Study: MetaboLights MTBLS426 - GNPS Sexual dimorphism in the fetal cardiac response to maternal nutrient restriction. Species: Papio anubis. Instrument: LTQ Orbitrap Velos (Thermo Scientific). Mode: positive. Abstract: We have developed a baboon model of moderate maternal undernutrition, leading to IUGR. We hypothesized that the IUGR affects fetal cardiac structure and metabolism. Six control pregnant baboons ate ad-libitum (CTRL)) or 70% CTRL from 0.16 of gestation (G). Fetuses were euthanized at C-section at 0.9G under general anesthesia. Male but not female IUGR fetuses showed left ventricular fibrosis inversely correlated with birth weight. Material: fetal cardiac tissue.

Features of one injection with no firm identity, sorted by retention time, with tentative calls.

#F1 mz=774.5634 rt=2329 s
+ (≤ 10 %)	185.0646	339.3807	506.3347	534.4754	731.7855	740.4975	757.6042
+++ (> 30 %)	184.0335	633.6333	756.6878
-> Best ion formula, uncertain: C42H81NO9P+. Some main peaks are unassigned, so the spectrum may be mixed.

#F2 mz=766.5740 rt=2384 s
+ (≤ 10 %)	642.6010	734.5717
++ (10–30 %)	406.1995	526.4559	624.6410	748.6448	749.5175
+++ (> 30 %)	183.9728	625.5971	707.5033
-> Neutral losses: C3H9N to 707.5033. Best ion formula, uncertain: C44H81NO7P+. Another ion of the same compound would help confirm this.

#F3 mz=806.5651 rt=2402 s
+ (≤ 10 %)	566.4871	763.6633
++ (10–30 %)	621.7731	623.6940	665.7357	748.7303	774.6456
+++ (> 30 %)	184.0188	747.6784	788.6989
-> Best ion formula, uncertain: C46H81NO8P+. A better scan would help confirm this. Some main peaks are unassigned, so the spectrum may be mixed.

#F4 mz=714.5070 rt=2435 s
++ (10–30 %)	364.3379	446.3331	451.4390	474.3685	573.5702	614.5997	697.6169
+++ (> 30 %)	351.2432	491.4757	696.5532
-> Composition C39H73NO8P+; not identified further. Class: Glycerophospholipids. A better scan would help confirm this. Estimated probability 0.98.

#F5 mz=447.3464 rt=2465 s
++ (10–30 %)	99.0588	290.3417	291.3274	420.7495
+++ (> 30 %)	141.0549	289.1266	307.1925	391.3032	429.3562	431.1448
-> Best ion formula, uncertain: C28H47O4+. Some main peaks are unassigned, so the spectrum may be mixed.

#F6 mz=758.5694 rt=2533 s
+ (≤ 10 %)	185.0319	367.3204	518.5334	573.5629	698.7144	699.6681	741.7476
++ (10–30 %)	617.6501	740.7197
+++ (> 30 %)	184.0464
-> Best ion formula, uncertain: C42H81NO8P+. A better scan would help confirm this.

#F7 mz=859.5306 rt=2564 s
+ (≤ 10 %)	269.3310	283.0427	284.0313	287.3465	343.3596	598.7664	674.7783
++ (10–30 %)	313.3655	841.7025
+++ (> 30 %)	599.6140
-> Best ion formula, uncertain: C50H76NaO10+. Some main peaks are unassigned, so the spectrum may be mixed.

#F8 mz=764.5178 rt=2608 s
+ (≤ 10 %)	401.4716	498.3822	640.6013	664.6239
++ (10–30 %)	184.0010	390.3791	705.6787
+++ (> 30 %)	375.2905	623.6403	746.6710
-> Tentatively the lipid PE 36:3 (C41H76NO8P, [M+Na]+). Some main peaks are unassigned, so the spectrum may be mixed.

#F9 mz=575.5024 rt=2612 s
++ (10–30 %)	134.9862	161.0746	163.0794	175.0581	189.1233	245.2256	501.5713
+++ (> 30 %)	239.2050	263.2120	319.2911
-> Best ion formula, uncertain: C37H67O4+. Some main peaks are unassigned, so the spectrum may be mixed.

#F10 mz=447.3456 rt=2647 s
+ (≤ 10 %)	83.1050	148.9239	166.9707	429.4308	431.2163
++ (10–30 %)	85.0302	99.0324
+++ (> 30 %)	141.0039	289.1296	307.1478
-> Best ion formula, uncertain: C28H47O4+. A better scan would help confirm this. Some main peaks are unassigned, so the spectrum may be mixed.

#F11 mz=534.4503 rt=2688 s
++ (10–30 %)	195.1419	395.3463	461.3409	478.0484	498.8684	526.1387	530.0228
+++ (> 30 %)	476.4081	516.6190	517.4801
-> Best ion formula, uncertain: C33H60NO4+. Some main peaks are unassigned, so the spectrum may be mixed.

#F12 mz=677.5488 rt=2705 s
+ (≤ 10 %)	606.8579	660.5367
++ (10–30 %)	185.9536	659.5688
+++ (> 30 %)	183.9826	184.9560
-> Likely inorganic or metal-containing ion. Estimated probability 0.80.

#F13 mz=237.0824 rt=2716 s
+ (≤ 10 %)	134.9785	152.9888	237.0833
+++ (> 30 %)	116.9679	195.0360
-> Probably not a sample metabolite as such: calcium adduct ion, CaC8H21O3S+. Estimated probability 0.93.

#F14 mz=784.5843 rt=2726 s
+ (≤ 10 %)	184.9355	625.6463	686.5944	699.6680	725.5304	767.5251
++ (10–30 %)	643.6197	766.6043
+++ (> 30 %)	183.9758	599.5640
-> Likely the lipid PC 36:3 (C44H82NO8P, [M+H]+). Estimated probability 0.72.

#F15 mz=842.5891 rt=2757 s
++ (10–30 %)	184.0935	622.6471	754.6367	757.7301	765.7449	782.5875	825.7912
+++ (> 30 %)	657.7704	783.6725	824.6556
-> Best ion formula, uncertain: C46H85NO10P+. Some main peaks are unassigned, so the spectrum may be mixed.

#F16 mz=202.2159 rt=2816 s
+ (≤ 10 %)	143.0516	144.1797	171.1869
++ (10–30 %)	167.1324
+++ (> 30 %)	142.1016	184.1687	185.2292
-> Best ion formula, uncertain: C12H28NO+. Some main peaks are unassigned, so the spectrum may be mixed.

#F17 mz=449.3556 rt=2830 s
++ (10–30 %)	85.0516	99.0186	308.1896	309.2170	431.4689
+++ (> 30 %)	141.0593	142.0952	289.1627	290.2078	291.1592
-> By mass alone: 99.0186 C3H3N2O2+.

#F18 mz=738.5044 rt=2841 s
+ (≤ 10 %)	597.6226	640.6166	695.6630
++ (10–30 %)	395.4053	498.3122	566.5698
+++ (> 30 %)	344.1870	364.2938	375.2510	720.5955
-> Fragments: 375.2510 C23H35O4+, 344.1870 C20H26NO4+. Best ion formula, uncertain: C41H73NO8P+. Class: Glycerophospholipids. Estimated probability 0.80.

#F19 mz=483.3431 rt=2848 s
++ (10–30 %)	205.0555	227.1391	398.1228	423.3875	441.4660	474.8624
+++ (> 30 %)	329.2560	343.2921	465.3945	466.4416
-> Best ion formula, uncertain: C29H48NaO4+. Another ion of the same compound would help confirm this.

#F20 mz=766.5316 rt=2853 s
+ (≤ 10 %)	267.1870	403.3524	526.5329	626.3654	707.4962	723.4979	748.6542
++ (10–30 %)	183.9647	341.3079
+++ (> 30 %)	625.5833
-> Best ion formula, uncertain: C43H77NO8P+. A better scan would help confirm this.

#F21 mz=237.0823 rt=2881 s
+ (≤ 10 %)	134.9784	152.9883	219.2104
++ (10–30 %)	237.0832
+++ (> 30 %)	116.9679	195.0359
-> Probably not a sample metabolite as such: calcium adduct ion, CaC8H21O3S+. Estimated probability 0.93.

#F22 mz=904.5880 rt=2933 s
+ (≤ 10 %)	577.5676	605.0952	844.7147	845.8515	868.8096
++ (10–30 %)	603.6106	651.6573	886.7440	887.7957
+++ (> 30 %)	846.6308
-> Best ion formula, uncertain: C47H87NO13P+. Some main peaks are unassigned, so the spectrum may be mixed.

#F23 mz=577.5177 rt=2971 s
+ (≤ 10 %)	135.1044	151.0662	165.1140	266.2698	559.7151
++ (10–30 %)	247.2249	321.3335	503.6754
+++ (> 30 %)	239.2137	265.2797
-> Composition C37H69O4+; not identified further. A better scan would help confirm this. Some main peaks are unassigned, so the spectrum may be mixed.

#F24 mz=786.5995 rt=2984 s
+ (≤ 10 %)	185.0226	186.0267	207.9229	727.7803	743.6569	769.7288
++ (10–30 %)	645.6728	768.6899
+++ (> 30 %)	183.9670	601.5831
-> Best ion formula, uncertain: C44H85NO8P+. Some main peaks are unassigned, so the spectrum may be mixed.

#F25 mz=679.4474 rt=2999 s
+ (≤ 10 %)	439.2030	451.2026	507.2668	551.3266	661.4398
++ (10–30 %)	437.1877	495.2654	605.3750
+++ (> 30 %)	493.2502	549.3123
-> Ranked ion formulas (unconfirmed): C42H64O5P+, score 0.39.

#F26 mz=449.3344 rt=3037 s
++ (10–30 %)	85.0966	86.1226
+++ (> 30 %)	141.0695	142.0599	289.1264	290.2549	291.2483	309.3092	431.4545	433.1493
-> By mass alone: 141.0695 C11H9+.

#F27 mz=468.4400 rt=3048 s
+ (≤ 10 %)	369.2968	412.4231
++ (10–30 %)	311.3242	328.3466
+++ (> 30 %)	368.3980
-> Composition C29H58NO3+; not identified further. A better scan would help confirm this.

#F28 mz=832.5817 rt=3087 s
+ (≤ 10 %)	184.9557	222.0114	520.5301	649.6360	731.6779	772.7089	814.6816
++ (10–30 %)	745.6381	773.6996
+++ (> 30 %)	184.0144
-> Tentatively the lipid PC 38:4 (C46H84NO8P, [M+Na]+). Another ion of the same compound would help confirm this. Estimated probability 0.60.

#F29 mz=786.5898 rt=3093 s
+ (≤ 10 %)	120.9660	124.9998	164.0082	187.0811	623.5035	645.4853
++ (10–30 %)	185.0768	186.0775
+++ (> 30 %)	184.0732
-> Tentatively the lipid PC 36:3 (C44H82NO8P, [M+H]+). What was isolated is the M+2 isotope of that ion. Estimated probability 0.62.

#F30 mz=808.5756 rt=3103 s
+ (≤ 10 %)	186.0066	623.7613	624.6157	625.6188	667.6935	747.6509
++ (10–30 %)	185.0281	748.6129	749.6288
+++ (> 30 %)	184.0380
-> Best ion formula, uncertain: C46H81NO8P+. What was isolated is the M+2 isotope of that ion.
